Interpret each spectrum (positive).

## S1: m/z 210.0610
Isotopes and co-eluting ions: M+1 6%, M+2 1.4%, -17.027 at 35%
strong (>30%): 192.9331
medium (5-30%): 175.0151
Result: Reads as inorganic or metal-containing ion. This scan alone may not settle the call. Eluted at 532 s. CE 35.

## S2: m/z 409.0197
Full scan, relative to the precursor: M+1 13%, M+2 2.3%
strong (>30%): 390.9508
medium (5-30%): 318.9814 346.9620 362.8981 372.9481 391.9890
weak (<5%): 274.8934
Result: Reads as inorganic or metal-containing ion. Eluted at 529 s. CE 35.

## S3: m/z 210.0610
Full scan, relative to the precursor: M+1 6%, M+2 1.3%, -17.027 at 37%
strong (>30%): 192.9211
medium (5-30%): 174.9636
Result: Reads as inorganic or metal-containing ion. This scan alone may not settle the call. Eluted at 527 s. CE 35.

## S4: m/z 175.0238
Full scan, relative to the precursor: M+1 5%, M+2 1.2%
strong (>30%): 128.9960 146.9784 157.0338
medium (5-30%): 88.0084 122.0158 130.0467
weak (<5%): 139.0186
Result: Reads as inorganic or metal-containing ion. This scan alone may not settle the call. Eluted at 532 s. CE 35.

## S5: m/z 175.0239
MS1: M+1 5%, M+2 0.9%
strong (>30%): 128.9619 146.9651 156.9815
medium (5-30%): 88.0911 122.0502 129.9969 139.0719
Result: Reads as inorganic or metal-containing ion. This scan alone may not settle the call. Eluted at 528 s. CE 35.

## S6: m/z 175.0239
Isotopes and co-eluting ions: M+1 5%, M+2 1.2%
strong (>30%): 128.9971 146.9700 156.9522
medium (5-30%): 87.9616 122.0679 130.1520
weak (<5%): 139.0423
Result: Reads as inorganic or metal-containing ion. This scan alone may not settle the call. Eluted at 533 s. CE 35.

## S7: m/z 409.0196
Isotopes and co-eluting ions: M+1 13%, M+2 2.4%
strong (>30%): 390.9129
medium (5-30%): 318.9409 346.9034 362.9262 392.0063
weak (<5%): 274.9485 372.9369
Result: Reads as inorganic or metal-containing ion. This scan alone may not settle the call. Eluted at 534 s. CE 35.

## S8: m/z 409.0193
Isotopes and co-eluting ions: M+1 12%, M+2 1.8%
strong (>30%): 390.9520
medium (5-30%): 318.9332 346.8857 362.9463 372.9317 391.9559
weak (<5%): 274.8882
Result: Reads as inorganic or metal-containing ion. Eluted at 537 s. CE 35.

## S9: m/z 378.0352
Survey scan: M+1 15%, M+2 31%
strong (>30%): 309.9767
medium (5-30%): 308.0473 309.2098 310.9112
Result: Reads as inorganic or metal-containing ion. This scan alone may not settle the call. Eluted at 526 s. CE 35.

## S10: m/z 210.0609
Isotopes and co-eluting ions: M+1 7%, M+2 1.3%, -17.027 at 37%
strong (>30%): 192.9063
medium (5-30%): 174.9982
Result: Reads as inorganic or metal-containing ion. This scan alone may not settle the call. Eluted at 531 s. CE 35.

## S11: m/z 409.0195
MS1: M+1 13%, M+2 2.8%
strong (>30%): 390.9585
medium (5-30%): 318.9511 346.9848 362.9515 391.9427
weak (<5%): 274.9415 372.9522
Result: Reads as inorganic or metal-containing ion. This scan alone may not settle the call. Eluted at 531 s. CE 35.

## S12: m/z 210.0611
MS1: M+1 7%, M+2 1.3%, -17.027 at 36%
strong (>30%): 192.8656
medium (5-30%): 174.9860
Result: Reads as inorganic or metal-containing ion. This scan alone may not settle the call. Eluted at 529 s. CE 35.

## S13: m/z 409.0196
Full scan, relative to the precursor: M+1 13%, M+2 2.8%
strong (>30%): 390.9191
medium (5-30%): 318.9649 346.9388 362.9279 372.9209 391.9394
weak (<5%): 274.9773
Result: Reads as inorganic or metal-containing ion. This scan alone may not settle the call. Eluted at 527 s. CE 35.

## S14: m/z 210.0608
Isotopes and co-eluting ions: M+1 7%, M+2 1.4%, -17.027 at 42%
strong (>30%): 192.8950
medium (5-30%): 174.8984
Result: Reads as inorganic or metal-containing ion. This scan alone may not settle the call. Eluted at 536 s. CE 35.

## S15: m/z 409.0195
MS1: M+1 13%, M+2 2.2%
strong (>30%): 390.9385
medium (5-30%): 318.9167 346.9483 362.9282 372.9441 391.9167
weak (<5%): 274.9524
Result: Reads as inorganic or metal-containing ion. This scan alone may not settle the call. Eluted at 526 s. CE 35.

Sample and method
Listed for the study as a whole: Jatropha curcas, blank sample
Instrument: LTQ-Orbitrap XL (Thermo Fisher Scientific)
Run details: organism: Jatropha curcas; dev stage: stage 4; isolate: KDRI2022_SE15_JC0004; tissue: fruit
Project: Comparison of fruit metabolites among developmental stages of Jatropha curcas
